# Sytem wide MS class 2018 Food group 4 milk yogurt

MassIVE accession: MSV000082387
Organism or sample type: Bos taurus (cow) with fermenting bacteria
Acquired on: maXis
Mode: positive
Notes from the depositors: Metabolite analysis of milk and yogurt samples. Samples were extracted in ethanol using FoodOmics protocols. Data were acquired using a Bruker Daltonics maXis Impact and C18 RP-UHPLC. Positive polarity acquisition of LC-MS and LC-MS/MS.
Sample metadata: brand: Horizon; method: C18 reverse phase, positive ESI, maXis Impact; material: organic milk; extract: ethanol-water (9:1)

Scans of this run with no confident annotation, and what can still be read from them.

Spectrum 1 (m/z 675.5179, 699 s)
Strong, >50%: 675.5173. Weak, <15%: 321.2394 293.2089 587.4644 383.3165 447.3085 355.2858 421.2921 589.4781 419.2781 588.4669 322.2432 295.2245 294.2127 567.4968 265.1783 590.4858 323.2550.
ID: Assigned ions: 447.3085 C25H44NaO5+, 383.3165 C23H43O4+, 321.2394 C18H34NaO3+, 295.2245 C16H32NaO3+. Best ion formula, uncertain: C39H72NaO7+.

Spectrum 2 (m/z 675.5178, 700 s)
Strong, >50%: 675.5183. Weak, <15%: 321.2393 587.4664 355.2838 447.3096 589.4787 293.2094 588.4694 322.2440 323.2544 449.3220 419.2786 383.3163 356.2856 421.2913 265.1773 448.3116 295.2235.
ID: Assigned ions: 587.4664 C37H63O5+, 355.2838 C21H39O4+, 323.2544 C18H36NaO3+, 321.2393 C18H34NaO3+. Best ion formula, uncertain: C39H72NaO7+.

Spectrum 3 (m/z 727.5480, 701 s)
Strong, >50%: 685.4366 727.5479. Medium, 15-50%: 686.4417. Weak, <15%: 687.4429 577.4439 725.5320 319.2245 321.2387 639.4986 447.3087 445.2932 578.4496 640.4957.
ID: Fragments: 639.4986 C41H67O5+, 321.2387 C18H34NaO3+. Best ion formula, uncertain: C43H76NaO7+. Some main peaks are unassigned, so the spectrum may be mixed.

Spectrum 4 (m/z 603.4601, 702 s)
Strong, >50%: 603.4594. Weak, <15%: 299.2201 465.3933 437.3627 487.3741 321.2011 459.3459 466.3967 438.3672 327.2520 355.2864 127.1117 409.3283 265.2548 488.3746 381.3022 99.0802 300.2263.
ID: Fragments: 465.3933 C29H53O4+, 299.2201 C17H31O4+. Best ion formula, uncertain: C35H64NaO6+.

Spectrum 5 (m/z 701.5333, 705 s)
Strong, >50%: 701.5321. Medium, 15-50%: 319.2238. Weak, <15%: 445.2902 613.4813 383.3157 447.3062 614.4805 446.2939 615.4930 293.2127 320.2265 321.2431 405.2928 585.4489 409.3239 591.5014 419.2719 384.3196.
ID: Assigned ions: 445.2902 C25H42NaO5+, 383.3157 C23H43O4+, 319.2238 C18H32NaO3+. Best ion formula, uncertain: C41H74NaO7+.

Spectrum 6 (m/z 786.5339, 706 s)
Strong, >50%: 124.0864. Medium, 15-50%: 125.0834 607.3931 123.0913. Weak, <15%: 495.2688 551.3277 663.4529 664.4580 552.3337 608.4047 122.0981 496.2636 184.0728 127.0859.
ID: Low-mass fragments fit 124.0864 C6H10N3+, 123.0913 C7H11N2+. No confident formula. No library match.

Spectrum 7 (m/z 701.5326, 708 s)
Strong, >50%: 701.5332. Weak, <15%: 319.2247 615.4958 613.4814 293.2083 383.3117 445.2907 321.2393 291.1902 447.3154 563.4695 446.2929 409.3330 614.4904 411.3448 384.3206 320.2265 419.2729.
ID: Best ion formula, uncertain: C41H74NaO7+.

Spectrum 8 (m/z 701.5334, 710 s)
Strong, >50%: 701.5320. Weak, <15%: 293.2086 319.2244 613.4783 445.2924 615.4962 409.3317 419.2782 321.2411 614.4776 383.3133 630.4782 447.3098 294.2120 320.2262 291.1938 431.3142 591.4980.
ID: Best ion formula, uncertain: C41H74NaO7+.

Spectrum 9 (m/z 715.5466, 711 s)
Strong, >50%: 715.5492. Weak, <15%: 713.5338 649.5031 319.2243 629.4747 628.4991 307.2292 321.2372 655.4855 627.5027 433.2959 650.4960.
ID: Best ion formula, uncertain: C42H76NaO7+.

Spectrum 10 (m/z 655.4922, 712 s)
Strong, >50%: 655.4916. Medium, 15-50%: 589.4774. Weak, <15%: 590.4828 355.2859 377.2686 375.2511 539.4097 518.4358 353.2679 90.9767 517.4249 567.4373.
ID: Best ion formula, uncertain: C39H68NaO6+. This scan alone may not settle the call. Estimated probability 0.74.

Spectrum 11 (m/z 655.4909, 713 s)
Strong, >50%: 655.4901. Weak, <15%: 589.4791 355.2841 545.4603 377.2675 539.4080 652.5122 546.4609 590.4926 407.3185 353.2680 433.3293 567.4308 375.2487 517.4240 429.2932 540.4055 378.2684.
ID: C39H68NaO6+; most likely C39H68O6 as [M+Na]+. No structure assigned. Likely class: Glycerolipids. This scan alone may not settle the call. Estimated probability 0.77.

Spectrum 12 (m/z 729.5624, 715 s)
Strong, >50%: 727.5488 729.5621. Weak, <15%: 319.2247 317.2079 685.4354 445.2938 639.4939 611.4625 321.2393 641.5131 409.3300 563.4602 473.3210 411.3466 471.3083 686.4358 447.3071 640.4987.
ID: Best ion formula, uncertain: C43H78NaO7+. This scan alone may not settle the call.

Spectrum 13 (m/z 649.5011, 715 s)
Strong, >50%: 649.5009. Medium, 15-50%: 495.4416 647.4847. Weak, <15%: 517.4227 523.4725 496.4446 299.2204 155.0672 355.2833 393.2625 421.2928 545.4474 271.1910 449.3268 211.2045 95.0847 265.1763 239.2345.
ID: Assigned ions: 523.4725 C33H63O4+, 517.4227 C31H58NaO4+, 495.4416 C31H59O4+. Best ion formula, uncertain: C37H70NaO7+.

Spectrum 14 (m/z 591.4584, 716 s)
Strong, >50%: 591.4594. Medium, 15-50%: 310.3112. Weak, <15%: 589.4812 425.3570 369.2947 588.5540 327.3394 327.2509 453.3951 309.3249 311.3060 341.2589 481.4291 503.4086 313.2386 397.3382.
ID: Best ion formula, uncertain: C34H64NaO6+. This scan alone may not settle the call.

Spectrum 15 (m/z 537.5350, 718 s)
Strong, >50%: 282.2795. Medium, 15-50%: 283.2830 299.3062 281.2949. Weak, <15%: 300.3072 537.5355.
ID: Fragments: 299.3062 C18H39N2O+, 282.2795 C18H36NO+. [M+H]+ of C34H68N2O2; a weak lead is N-[2-(hexadecanoylamino)ethyl]hexadecanamide, CCCCCCCCCCCCCCCC(=O)NCCNC(=O)CCCCCCCCCCCCCCC or something close to it. Likely class: Fatty Acyls. Estimated probability 0.68.
Ranked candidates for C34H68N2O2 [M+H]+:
N-[2-(hexadecanoylamino)ethyl]hexadecanamide, CCCCCCCCCCCCCCCC(=O)NCCNC(=O)CCCCCCCCCCCCCCC, p=68%
something else, p=32%

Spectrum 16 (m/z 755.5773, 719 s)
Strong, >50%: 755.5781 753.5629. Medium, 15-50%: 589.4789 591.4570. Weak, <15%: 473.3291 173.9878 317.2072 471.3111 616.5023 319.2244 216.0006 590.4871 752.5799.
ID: Best ion formula, uncertain: C45H80NaO7+. This scan alone may not settle the call.

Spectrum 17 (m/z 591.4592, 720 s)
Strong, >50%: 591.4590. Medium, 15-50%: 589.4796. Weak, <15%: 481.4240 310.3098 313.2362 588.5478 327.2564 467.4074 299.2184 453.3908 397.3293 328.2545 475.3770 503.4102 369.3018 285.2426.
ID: Fragment formulas: 313.2362 C18H33O4+, 299.2184 C15H32NaO4+. Best ion formula, uncertain: C34H64NaO6+.

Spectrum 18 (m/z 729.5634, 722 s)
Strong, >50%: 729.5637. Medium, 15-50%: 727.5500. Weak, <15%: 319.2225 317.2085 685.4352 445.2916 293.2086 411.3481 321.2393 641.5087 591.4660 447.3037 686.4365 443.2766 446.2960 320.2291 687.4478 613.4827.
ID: Best ion formula, uncertain: C43H78NaO7+. This scan alone may not settle the call.

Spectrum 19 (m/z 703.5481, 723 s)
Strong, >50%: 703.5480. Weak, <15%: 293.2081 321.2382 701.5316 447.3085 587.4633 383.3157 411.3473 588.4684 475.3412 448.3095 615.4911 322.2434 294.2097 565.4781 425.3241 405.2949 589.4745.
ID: Fragments: 321.2382 C18H34NaO3+, 293.2081 C16H30NaO3+. Best ion formula, uncertain: C41H76NaO7+.

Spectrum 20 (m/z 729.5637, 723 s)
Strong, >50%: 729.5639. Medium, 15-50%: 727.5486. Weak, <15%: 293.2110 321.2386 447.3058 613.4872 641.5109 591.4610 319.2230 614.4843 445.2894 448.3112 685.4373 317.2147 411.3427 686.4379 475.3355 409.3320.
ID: Best ion formula, uncertain: C43H78NaO7+. This scan alone may not settle the call. Estimated probability 0.85.

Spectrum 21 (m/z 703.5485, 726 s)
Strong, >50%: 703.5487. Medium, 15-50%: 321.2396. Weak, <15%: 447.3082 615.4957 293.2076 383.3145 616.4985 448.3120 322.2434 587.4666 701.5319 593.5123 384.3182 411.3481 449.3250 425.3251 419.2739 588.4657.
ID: Assigned ions: 447.3082 C25H44NaO5+, 321.2396 C18H34NaO3+, 293.2076 C16H30NaO3+. Best ion formula, uncertain: C41H76NaO7+.

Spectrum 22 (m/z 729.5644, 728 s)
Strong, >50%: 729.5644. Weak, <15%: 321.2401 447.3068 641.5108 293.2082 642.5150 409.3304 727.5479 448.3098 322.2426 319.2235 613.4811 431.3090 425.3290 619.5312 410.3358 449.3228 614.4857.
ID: Fragment formulas: 447.3068 C25H44NaO5+, 409.3304 C25H45O4+, 293.2082 C16H30NaO3+. Best ion formula, uncertain: C43H78NaO7+.

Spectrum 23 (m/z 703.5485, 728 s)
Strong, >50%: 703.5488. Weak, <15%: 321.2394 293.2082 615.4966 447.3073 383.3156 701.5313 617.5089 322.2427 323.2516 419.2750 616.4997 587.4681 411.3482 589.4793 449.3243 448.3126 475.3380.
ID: Fragment formulas: 447.3073 C25H44NaO5+, 321.2394 C18H34NaO3+, 293.2082 C16H30NaO3+. Best ion formula, uncertain: C41H76NaO7+.

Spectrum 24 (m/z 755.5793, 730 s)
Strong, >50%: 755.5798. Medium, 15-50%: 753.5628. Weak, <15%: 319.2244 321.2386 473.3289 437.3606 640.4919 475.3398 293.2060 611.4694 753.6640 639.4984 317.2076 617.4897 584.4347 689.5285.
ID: Fragments: 689.5285 C40H74NaO7+, 617.4897 C42H65O3+, 321.2386 C18H34NaO3+, 317.2076 C18H30NaO3+. Best ion formula, uncertain: C45H80NaO7+.

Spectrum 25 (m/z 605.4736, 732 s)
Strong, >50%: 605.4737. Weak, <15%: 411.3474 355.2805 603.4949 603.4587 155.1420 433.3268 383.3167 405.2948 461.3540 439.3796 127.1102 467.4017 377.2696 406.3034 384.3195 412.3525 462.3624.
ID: Fragments: 433.3268 C25H46NaO4+, 411.3474 C25H47O4+, 355.2805 C19H40NaO4+, 155.1420 C10H19O+. C35H66NaO6+; most likely C35H66O6 as [M+Na]+. No structure assigned.
